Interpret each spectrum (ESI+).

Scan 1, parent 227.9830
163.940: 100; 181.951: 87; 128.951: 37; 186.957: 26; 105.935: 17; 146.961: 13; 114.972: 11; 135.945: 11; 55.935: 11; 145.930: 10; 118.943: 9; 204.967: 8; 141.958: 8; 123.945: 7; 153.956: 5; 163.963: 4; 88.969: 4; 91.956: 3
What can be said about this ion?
Likely inorganic or metal-containing ion. Retention time: 48.1 min.

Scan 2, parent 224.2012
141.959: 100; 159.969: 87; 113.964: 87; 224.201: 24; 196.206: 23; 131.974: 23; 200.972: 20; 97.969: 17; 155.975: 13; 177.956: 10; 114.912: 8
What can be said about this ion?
Likely inorganic or metal-containing ion. Retention time: 48.2 min.

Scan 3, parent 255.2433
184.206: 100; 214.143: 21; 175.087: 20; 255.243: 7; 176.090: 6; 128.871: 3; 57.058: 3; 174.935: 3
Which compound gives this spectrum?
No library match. Ranked ion formulas (unconfirmed): C15H31N2O+ (44% of fragment height). Retention time: 48.0 min.

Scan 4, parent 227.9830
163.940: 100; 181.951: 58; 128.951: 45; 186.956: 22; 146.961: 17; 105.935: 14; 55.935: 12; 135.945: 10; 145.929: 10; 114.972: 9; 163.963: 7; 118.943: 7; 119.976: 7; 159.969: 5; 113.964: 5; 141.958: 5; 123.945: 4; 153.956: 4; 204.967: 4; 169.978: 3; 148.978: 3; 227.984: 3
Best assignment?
Likely inorganic or metal-containing ion. Retention time: 48.1 min.

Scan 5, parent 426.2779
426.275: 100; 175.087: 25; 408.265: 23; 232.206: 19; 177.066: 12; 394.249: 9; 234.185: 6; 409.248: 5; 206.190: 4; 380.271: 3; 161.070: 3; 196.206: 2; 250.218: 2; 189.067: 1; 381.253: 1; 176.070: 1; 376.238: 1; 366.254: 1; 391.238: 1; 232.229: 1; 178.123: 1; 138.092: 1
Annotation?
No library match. Ranked ion formulas (unconfirmed): C25H36N3O3+ (100% of fragment height). Retention time: 48.2 min.

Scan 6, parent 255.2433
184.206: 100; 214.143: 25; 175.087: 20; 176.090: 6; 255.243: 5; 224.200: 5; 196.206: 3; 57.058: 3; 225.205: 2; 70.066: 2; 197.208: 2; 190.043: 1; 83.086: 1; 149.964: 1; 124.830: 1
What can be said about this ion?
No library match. Ranked ion formulas (unconfirmed): C15H31N2O+ (50% of fragment height). Top candidate: [M+H]+ of C15H30N2O. Assuming C15H31N2O+: fragments: 224.200 C14H26NO+, 184.206 C12H26N+. Retention time: 48.1 min.

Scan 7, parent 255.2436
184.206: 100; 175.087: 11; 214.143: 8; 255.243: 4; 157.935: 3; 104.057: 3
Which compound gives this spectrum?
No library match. Ranked ion formulas (unconfirmed): C15H31N2O+ (51% of fragment height). Retention time: 48.2 min.

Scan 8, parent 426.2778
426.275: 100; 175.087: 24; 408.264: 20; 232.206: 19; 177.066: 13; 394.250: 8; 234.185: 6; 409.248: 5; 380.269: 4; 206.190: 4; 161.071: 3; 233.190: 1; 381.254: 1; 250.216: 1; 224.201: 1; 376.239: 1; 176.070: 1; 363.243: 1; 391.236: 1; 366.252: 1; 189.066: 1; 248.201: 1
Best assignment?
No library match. Ranked ion formulas (unconfirmed): C25H36N3O3+ (95% of fragment height). Retention time: 48.0 min.

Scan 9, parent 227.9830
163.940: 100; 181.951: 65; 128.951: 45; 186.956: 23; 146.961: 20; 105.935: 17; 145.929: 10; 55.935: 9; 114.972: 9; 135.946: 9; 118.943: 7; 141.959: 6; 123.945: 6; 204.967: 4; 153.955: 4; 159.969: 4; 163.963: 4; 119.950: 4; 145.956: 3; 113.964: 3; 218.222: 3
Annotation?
Likely inorganic or metal-containing ion. Retention time: 48.1 min.

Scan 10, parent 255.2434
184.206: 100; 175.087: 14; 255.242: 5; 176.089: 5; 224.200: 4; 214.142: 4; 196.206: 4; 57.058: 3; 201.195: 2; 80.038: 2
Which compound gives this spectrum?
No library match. Ranked ion formulas (unconfirmed): C15H31N2O+ (64% of fragment height). Top candidate: [M+H]+ of C15H30N2O. Assuming C15H31N2O+: fragment formulas: 224.200 C14H26NO+, 184.206 C12H26N+. Retention time: 48.2 min.

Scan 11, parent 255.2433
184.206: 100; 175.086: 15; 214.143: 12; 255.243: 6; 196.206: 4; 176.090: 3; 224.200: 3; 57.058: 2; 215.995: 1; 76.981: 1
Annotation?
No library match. Ranked ion formulas (unconfirmed): C15H31N2O+ (57% of fragment height). Top candidate: [M+H]+ of C15H30N2O. Assuming C15H31N2O+: main product ions: 196.206 C13H26N+, 184.206 C12H26N+. Retention time: 48.1 min.

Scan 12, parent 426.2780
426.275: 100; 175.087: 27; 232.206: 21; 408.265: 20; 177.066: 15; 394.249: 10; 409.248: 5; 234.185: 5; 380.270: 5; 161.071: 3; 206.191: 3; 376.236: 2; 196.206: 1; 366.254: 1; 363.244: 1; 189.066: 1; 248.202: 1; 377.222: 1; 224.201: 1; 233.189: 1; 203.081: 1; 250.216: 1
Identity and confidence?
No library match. Ranked ion formulas (unconfirmed): C25H36N3O3+ (97% of fragment height). Retention time: 48.2 min.

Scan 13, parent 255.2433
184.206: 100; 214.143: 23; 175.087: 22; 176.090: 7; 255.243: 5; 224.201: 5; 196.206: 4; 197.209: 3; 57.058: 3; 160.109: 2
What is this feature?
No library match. Ranked ion formulas (unconfirmed): C15H31N2O+ (45% of fragment height). Retention time: 48.2 min.

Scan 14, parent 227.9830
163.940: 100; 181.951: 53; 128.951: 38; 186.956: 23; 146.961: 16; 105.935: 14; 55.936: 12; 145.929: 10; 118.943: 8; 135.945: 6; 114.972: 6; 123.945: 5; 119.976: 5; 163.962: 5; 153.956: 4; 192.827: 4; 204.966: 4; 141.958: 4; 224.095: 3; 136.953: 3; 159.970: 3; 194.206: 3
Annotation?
Likely inorganic or metal-containing ion. Retention time: 48.2 min.

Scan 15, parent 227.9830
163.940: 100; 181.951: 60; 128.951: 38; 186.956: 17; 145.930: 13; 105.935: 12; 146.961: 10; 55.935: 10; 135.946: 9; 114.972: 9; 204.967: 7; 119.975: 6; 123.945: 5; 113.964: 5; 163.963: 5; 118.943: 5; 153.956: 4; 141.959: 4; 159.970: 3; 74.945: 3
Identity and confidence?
Likely inorganic or metal-containing ion. Retention time: 48.2 min.

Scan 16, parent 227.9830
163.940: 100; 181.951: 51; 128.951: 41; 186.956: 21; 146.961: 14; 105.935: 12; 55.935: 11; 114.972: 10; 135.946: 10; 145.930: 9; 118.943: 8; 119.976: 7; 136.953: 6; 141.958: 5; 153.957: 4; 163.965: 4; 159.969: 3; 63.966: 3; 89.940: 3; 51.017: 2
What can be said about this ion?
Likely inorganic or metal-containing ion. Retention time: 48.2 min.

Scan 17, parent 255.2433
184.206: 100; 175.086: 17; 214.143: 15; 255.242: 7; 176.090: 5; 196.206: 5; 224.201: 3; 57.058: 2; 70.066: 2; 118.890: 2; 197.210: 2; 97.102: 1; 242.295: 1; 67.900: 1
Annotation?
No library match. Ranked ion formulas (unconfirmed): C15H31N2O+ (54% of fragment height). Top candidate: [M+H]+ of C15H30N2O. Assuming C15H31N2O+: fragments: 196.206 C13H26N+, 184.206 C12H26N+. Retention time: 48.1 min.

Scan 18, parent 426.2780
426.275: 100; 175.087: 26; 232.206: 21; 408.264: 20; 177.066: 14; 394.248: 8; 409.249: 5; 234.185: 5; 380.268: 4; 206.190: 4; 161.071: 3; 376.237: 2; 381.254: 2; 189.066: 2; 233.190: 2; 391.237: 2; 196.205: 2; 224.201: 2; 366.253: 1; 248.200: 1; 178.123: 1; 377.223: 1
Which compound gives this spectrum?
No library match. Ranked ion formulas (unconfirmed): C25H36N3O3+ (93% of fragment height). Retention time: 48.2 min.

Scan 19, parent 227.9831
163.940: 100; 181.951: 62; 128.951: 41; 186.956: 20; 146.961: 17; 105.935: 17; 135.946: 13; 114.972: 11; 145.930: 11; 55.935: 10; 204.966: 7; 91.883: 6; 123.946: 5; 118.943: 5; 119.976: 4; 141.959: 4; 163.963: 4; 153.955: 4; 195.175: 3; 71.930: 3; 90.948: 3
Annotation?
Likely inorganic or metal-containing ion. Retention time: 48.1 min.

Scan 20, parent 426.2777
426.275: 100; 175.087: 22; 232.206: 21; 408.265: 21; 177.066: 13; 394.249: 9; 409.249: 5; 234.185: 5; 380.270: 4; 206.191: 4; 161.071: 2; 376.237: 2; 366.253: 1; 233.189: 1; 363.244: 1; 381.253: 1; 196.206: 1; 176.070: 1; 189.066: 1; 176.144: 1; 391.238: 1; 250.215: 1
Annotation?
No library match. Ranked ion formulas (unconfirmed): C25H36N3O3+ (100% of fragment height). Retention time: 48.1 min.

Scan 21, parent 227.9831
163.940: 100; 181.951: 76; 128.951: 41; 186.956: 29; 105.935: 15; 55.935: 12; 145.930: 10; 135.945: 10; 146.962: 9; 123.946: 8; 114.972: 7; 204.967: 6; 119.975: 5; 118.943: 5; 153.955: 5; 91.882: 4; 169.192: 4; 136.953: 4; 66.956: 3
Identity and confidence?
Likely inorganic or metal-containing ion. Retention time: 48.1 min.

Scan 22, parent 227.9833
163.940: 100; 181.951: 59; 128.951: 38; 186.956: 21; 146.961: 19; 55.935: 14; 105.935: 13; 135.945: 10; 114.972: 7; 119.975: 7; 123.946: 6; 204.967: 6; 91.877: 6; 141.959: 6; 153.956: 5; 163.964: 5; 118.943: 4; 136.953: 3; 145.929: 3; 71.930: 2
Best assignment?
Likely inorganic or metal-containing ion. Retention time: 48.3 min.

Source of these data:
Source: Streptomyces coelicolor
Acquired on: Diones UltiMate 3000
Preparation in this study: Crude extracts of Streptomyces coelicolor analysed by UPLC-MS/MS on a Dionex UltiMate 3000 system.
Data set: Streptomyces data August 2019
